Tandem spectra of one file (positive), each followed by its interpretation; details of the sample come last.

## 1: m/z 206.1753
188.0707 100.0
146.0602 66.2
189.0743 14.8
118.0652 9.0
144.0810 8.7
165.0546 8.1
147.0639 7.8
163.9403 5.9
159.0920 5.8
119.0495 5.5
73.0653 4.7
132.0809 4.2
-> Ion formula probably C10H24NO3+. The call may need more than this one scan. Much of the strong signal is not assigned to this ion. RT = 62 s

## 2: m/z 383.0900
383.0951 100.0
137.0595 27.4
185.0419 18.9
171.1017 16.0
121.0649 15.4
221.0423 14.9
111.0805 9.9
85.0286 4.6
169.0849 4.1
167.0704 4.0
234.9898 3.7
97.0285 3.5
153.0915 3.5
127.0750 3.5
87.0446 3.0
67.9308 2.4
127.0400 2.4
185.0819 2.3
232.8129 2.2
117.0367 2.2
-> By mass alone: 127.0400 C6H7O3+, 87.0446 C4H7O2+, 85.0286 C4H5O2+. Formula candidates: C16H19N2O7S+ (89% of fragment height). RT = 63 s

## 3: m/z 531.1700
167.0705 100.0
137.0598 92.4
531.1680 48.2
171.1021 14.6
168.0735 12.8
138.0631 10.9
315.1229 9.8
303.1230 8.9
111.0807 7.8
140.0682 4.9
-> By mass alone: 171.1021 C9H15O3+, 111.0807 C7H11O+. RT = 63 s

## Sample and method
Acquired on: Q Exactive
Material: bedding
Run type: medium control
Project: ONR RatStudy
Keywords: Sleep Deprivation
